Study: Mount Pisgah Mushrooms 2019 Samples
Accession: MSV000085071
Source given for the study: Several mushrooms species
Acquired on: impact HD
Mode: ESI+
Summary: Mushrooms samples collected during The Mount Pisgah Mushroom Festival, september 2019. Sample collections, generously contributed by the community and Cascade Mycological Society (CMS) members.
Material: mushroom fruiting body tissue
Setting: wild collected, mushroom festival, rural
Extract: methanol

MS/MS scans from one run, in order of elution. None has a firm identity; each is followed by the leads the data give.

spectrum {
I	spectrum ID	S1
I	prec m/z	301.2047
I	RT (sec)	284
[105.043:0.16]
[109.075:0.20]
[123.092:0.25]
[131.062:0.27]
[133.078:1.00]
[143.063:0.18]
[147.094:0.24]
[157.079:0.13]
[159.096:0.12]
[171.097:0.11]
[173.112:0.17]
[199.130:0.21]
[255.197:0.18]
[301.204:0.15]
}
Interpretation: Ranked ion formulas (unconfirmed): C16H30ClN2O+ (score 0.18, explains 47%). Fragments with one fitting formula: 123.092 C7H11N2+.

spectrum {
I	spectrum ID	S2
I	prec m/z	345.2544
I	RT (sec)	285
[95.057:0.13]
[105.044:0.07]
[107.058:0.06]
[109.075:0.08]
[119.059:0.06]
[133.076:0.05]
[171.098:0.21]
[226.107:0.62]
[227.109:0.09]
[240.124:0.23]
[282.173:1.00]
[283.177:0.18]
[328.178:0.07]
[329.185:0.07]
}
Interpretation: Best ion formula, uncertain: C21H33N2O2+. Some main peaks are unassigned, so the spectrum may be mixed.

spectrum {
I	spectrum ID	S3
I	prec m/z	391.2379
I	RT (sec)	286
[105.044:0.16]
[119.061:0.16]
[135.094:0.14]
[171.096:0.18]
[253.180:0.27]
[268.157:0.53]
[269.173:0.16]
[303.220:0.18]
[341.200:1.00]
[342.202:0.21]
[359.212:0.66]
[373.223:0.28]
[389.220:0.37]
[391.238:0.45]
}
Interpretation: Neutral losses: CH4O to 359.212. Fragments with one fitting formula: 105.044 C6H5N2+.

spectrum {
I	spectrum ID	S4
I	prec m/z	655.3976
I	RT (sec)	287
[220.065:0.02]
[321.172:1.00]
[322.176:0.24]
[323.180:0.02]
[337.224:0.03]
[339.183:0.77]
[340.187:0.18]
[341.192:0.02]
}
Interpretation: Best ion formula, uncertain: C40H56NaO6+.

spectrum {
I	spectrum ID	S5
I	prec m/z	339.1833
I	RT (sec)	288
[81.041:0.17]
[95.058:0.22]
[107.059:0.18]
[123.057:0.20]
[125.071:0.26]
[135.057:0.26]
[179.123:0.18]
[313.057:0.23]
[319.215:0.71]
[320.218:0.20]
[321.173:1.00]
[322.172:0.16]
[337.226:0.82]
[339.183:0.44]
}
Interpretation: Neutral losses: H2O to 321.173.

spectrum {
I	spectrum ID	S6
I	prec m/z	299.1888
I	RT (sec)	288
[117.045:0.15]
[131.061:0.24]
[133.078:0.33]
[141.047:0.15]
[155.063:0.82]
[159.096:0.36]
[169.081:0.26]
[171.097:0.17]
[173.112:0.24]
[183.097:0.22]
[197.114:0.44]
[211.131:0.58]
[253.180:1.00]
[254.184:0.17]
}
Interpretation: Unassigned.

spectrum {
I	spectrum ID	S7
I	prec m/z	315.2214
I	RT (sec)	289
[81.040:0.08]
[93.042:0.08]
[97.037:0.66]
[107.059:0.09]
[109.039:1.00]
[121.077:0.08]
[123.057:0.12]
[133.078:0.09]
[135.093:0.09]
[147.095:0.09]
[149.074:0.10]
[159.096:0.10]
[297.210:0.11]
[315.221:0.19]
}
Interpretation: Neutral losses: H2O to 297.210.

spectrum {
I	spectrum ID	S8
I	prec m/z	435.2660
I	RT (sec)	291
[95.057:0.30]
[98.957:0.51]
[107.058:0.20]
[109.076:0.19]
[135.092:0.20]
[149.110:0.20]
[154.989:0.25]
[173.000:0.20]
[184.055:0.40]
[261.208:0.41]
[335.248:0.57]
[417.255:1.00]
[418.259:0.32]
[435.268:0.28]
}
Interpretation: Neutral losses: H2O to 417.255. Fragments with one fitting formula: 135.092 C8H11N2+, 109.076 C6H9N2+.
